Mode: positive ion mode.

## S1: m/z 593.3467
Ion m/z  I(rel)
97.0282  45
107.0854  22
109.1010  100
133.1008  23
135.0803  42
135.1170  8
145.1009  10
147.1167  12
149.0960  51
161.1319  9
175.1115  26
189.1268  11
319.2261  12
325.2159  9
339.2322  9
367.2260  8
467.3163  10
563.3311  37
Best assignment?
Tentative composition C36H49O7+. This ion alone may not settle the call. Elutes at 235 s.
Peaks:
97.0282 = C5H5O2+
107.0854 = C8H11+
109.1010 = C8H13+
133.1008 = C10H13+
135.0803 = C9H11O+
135.1170 = C10H15+
145.1009 = C11H13+
147.1167 = C11H15+
149.0960 = C10H13O+
161.1319 = C12H17+
175.1115 = C12H15O+
189.1268 = C13H17O+
319.2261 = C20H31O3+
325.2159 = C22H29O2+
339.2322 = C23H31O2+
367.2260 = C24H31O3+
467.3163 = C30H43O4+

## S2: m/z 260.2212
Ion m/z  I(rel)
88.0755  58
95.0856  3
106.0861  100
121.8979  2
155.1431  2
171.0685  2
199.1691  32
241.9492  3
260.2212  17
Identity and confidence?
[M+H]+ of C14H29NO3, probably N,N-bis(2-hydroxyethyl)decanamide, CCCCCCCCCC(=O)N(CCO)CCO. Class: Fatty Acyls. Elutes at 246 s.
Peaks:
88.0755 = C4H10NO+
106.0861 = C4H12NO2+ (*N(CCO)CCO)
199.1691 = C12H23O2+
260.2212 = precursor
Possible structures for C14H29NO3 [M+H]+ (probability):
N,N-bis(2-hydroxyethyl)decanamide, CCCCCCCCCC(=O)N(CCO)CCO (0.77)
something else (0.23)

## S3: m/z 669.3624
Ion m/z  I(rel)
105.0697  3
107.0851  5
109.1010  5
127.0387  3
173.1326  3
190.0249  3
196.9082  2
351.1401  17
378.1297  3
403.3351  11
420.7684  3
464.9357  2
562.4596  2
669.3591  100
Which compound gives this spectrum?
Likely formula C36H54O10 ([M+Na]+, ion C36H54NaO10+). This ion alone may not settle the call. Elutes at 248 s.
Peaks:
105.0697 = C8H9+
107.0851 = C8H11+
109.1010 = C8H13+
127.0387 = C6H7O3+
173.1326 = C13H17+
190.0249 = C10H6O4+•
351.1401 = C16H24NaO7+
403.3351 = C30H43+
669.3591 = precursor

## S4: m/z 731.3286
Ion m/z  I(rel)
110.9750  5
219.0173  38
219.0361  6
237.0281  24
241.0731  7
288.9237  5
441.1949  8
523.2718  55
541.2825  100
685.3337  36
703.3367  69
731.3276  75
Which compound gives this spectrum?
Ranked ion formulas (unconfirmed): C40H51N4O5S2+ 0.32. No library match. Elutes at 251 s.

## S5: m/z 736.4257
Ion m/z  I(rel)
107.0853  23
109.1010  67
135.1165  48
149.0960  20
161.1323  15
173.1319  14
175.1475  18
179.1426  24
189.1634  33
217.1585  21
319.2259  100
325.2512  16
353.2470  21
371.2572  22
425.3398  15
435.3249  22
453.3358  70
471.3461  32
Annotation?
Likely formula C39H58O12 ([M+NH4]+, ion C39H62NO12+). Elutes at 253 s.
Peaks:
107.0853 = C8H11+
109.1010 = C8H13+
135.1165 = C10H15+
149.0960 = C10H13O+
161.1323 = C12H17+
173.1319 = C13H17+
175.1475 = C13H19+
179.1426 = C12H19O+
189.1634 = C14H21+
217.1585 = C15H21O+
319.2259 = C20H31O3+
325.2512 = C23H33O+
353.2470 = C24H33O2+
371.2572 = C24H35O3+
425.3398 = C29H45O2+
435.3249 = C30H43O2+
453.3358 = C30H45O3+
471.3461 = C30H47O4+

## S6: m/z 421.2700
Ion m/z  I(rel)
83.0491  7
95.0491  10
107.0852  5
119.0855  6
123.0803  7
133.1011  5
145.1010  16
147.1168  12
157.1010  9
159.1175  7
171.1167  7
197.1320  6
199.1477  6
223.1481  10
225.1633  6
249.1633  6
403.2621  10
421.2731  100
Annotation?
By mass alone: 171.1167 C13H15+, 157.1010 C12H13+, 147.1168 C11H15+, 145.1010 C11H13+, 133.1011 C10H13+, 123.0803 C8H11O+, 119.0855 C9H11+, 107.0852 C8H11+, 95.0491 C6H7O+, 83.0491 C5H7O+. Formula: undetermined. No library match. Elutes at 265 s.

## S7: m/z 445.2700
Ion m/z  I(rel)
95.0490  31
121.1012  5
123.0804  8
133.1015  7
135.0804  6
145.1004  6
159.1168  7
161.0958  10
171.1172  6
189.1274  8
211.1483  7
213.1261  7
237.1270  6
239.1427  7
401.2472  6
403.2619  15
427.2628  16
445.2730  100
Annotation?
By mass alone: 171.1172 C13H15+, 159.1168 C12H15+, 145.1004 C11H13+, 135.0804 C9H11O+, 133.1015 C10H13+, 123.0804 C8H11O+, 121.1012 C9H13+, 95.0490 C6H7O+. Formula: undetermined. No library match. Elutes at 267 s.

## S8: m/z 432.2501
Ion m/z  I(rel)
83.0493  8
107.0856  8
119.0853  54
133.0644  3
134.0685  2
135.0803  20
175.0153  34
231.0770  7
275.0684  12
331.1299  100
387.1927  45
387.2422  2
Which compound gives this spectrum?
Precursor loses C2H7N to 387.1927. By mass alone: 135.0803 C9H11O+, 119.0853 C9H11+, 107.0856 C8H11+, 83.0493 C5H7O+. Ranked ion formulas (unconfirmed): C21H39NO6P+ 0.50. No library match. Elutes at 285 s.

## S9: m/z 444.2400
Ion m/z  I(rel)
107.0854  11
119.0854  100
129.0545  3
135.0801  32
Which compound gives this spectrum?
By mass alone: 135.0801 C9H11O+, 119.0854 C9H11+, 107.0854 C8H11+. Ranked ion formulas (unconfirmed): C22H38NO6S+ 0.47. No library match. Elutes at 289 s.

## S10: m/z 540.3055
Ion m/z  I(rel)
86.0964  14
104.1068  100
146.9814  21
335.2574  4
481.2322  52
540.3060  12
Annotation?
Likely formula C26H48NO7P ([M+Na]+, ion C26H48NNaO7P+). Class: Glycerophospholipids. Elutes at 293 s.
Peaks:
86.0964 = C5H12N+
104.1068 = C5H14NO+
146.9814 = C2H5NaO4P+
335.2574 = C21H35O3+
481.2322 = C23H39NaO7P+
540.3060 = precursor

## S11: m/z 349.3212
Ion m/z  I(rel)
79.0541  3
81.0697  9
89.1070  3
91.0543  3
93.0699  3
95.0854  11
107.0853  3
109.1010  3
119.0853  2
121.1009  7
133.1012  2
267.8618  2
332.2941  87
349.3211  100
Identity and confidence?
Tentatively the lipid FA 18:3 amide of putrescine (C22H40N2O, [M+H]+). Elutes at 295 s.
Peaks:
81.0697 = C6H9+
93.0699 = C7H9+
95.0854 = C7H11+
121.1009 = C9H13+
332.2941 = C22H38NO+
349.3211 = precursor

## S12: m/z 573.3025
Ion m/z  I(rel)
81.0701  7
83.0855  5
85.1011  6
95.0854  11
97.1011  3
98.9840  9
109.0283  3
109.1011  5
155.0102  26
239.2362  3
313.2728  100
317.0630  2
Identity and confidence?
Tentative composition C25H50O12P+. This ion alone may not settle the call. Elutes at 298 s.
Peaks:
81.0701 = C6H9+
83.0855 = C6H11+
85.1011 = C6H13+
95.0854 = C7H11+
98.9840 = H4O4P+
109.1011 = C8H13+
155.0102 = C3H8O5P+
313.2728 = C19H37O3+

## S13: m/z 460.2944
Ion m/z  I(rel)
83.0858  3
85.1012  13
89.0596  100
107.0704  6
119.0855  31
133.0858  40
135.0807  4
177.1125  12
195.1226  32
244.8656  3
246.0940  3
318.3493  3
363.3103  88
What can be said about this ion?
[M+NH4]+ of C20H42O8S; probably CCCCCCCCCCCCOCCOCCOCCOCCOS(=O)(=O)O or a near isomer. Class: Organic sulfuric acids and derivatives. Elutes at 310 s.
Peaks:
85.1012 = C6H13+
89.0596 = C4H9O2+
107.0704 = C4H11O3+
119.0855 = C9H11+
133.0858 = C6H13O3+
177.1125 = C8H17O4+
195.1226 = C8H19O5+
363.3103 = C20H43O5+
Possible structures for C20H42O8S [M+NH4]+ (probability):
CCCCCCCCCCCCOCCOCCOCCOCCOS(=O)(=O)O (0.74)
something else (0.26)

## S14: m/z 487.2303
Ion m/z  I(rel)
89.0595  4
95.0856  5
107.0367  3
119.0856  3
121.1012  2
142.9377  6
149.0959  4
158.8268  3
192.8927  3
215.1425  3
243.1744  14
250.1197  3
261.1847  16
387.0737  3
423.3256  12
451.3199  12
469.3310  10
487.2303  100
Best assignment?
By mass alone: 149.0959 C10H13O+, 121.1012 C9H13+, 119.0856 C9H11+, 95.0856 C7H11+, 89.0595 C4H9O2+. Formula: undetermined. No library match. Elutes at 310 s.

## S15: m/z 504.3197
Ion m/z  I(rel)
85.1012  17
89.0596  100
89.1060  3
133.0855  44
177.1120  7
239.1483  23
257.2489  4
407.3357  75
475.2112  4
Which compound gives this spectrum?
[M+NH4]+ of C22H46O9S; probably C12-alkyl-5-ethoxy-sulfate, CCCCCCCCCCCCOCCOCCOCCOCCOCCOS(=O)(=O)O or a near isomer. Class: Organic sulfuric acids and derivatives. Elutes at 311 s.
Peaks:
85.1012 = C6H13+
89.0596 = C4H9O2+
133.0855 = C6H13O3+
177.1120 = C8H17O4+
239.1483 = C10H23O6+
407.3357 = C22H47O6+
Possible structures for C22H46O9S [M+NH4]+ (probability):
C12-alkyl-5-ethoxy-sulfate, CCCCCCCCCCCCOCCOCCOCCOCCOCCOS(=O)(=O)O (0.74)
something else (0.26)

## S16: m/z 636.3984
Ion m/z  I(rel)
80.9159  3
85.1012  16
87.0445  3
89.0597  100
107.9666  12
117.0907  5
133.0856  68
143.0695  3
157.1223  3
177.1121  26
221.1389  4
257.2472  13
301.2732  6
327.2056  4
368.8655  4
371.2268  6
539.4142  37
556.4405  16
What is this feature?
[M+NH4]+ of C28H58O12S; probably CCCCCCCCCCCCOCCOCCOCCOCCOCCOCCOCCOCCOS(=O)(=O)O or a near isomer. Class: Organic sulfuric acids and derivatives. Elutes at 312 s.
Peaks:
85.1012 = C6H13+
89.0597 = C4H9O2+
117.0907 = C6H13O2+
133.0856 = C6H13O3+
177.1121 = C8H17O4+
221.1389 = C10H21O5+
257.2472 = C16H33O2+
301.2732 = C18H37O3+
371.2268 = C16H35O9+
539.4142 = C28H59O9+
Possible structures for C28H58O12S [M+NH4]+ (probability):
CCCCCCCCCCCCOCCOCCOCCOCCOCCOCCOCCOCCOS(=O)(=O)O (0.71)
something else (0.29)

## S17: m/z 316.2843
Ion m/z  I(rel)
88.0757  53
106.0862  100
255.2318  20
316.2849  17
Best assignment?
[M+H]+ of C18H37NO3; probably N,N-bis(2-hydroxyethyl)tetradecanamide, CCCCCCCCCCCCCC(=O)N(CCO)CCO or a near isomer. Elutes at 313 s.
Peaks:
88.0757 = C4H10NO+
106.0862 = C4H12NO2+
255.2318 = C16H31O2+
316.2849 = precursor
Possible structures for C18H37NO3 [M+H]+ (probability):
N,N-bis(2-hydroxyethyl)tetradecanamide, CCCCCCCCCCCCCC(=O)N(CCO)CCO (0.73)
something else (0.27)

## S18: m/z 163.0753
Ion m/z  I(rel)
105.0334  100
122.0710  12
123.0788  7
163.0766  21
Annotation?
Likely formula C10H10O2 ([M+H]+, ion C10H11O2+). Elutes at 318 s.
Peaks:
105.0334 = C7H5O+
163.0766 = precursor
Possible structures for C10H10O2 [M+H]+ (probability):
Allyl benzoate, C=CCOC(=O)c1ccccc1 (0.33)
Benzoylacetone, CC(=O)CC(=O)c1ccccc1 (0.09)
1-(7-methoxycyclohepta-1,3,4,6-tetraen-1-yl)ethanone, COC1=CC=C=CC=C1C(C)=O (0.04)
something else (0.54)

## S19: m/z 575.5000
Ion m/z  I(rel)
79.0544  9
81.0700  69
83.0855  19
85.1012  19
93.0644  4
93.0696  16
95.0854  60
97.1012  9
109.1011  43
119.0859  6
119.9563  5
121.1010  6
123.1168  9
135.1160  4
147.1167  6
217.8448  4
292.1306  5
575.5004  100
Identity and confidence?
Tentative composition C37H67O4+. This spectrum alone may not be enough to confirm it. Elutes at 319 s.
Peaks:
79.0544 = C6H7+
81.0700 = C6H9+
83.0855 = C6H11+
85.1012 = C6H13+
93.0696 = C7H9+
95.0854 = C7H11+
97.1012 = C7H13+
109.1011 = C8H13+
119.0859 = C9H11+
121.1010 = C9H13+
123.1168 = C9H15+
135.1160 = C10H15+
147.1167 = C11H15+
575.5004 = precursor

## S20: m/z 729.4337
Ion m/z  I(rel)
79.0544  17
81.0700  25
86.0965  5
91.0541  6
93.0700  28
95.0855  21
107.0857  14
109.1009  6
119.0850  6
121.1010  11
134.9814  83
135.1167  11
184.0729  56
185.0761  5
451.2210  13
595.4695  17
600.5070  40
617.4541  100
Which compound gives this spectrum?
By mass alone: 135.1167 C10H15+, 121.1010 C9H13+, 119.0850 C9H11+, 109.1009 C8H13+, 107.0857 C8H11+, 95.0855 C7H11+, 93.0700 C7H9+, 91.0541 C7H7+, 86.0965 C5H12N+, 81.0700 C6H9+, 79.0544 C6H7+. Formula: undetermined. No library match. Elutes at 322 s.

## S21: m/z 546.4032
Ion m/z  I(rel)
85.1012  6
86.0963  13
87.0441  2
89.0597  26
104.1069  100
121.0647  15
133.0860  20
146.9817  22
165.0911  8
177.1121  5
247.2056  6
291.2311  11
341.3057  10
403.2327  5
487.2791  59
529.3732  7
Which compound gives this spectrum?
Tentative composition C29H56NO8+. Elutes at 323 s.
Peaks:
85.1012 = C6H13+
121.0647 = C8H9O+
165.0911 = C10H13O2+
247.2056 = C17H27O+
291.2311 = C19H31O2+
341.3057 = C21H41O3+
403.2327 = C20H35O8+
529.3732 = C29H53O8+

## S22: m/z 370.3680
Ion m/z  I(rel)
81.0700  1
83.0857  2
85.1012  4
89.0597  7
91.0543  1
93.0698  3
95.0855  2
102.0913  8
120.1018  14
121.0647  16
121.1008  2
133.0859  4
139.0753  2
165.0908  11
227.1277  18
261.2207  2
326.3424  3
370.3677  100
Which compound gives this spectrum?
By mass alone: 133.0859 C6H13O3+, 121.1008 C9H13+, 121.0647 C8H9O+, 120.1018 C5H14NO2+, 102.0913 C5H12NO+, 95.0855 C7H11+, 93.0698 C7H9+, 89.0597 C4H9O2+, 85.1012 C6H13+, 83.0857 C6H11+, 81.0700 C6H9+. Formula: undetermined. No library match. Elutes at 324 s.

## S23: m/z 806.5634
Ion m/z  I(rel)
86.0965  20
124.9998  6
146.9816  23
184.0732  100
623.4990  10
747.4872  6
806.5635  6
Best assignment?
Likely formula C46H80NO8P ([M+H]+, ion C46H81NO8P+). Class: Glycerophospholipids. Elutes at 332 s.
Peaks:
86.0965 = C5H12N+
124.9998 = C2H6O4P+
184.0732 = C5H15NO4P+
623.4990 = C34H72O7P+
806.5635 = precursor

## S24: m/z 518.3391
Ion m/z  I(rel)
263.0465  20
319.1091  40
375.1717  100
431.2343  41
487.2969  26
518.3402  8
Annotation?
Precursor loses CH5N to 487.2969. Ranked ion formulas (unconfirmed): C30H49NO4P+ 0.32. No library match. Elutes at 334 s.

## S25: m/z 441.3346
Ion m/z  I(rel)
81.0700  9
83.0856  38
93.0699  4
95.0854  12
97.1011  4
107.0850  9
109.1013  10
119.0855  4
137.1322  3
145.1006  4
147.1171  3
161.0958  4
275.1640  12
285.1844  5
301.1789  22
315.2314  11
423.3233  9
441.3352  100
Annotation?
Tentative composition C29H45O3+. This spectrum alone may not be enough to confirm it. Elutes at 337 s.
Peaks:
81.0700 = C6H9+
83.0856 = C6H11+
93.0699 = C7H9+
95.0854 = C7H11+
97.1011 = C7H13+
107.0850 = C8H11+
109.1013 = C8H13+
119.0855 = C9H11+
137.1322 = C10H17+
145.1006 = C11H13+
147.1171 = C11H15+
161.0958 = C11H13O+
275.1640 = C17H23O3+
285.1844 = C19H25O2+
301.1789 = C19H25O3+
315.2314 = C21H31O2+
423.3233 = C29H43O2+
441.3352 = precursor

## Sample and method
Organism or sample type: Cucumis melo
Mass spectrometer: Q Exactive
Preparation in this study: Radicles cut in three sections, extracted with 1 ml methanol, 2 h incubation, centrifuged. Q Exactive with Vanquish UHPLC, C18 Kinetex column, water/acetonitrile with 0.1% formic acid, positive mode data-dependent MS/MS.
Material: radicle section (root)
Root section: inicio
Extract: methanol
Treatment: Bacillus subtilis bslA mutant
Time: 5 days after seed treatment
Dataset: Roots metabolome analysis bacteria
Accession: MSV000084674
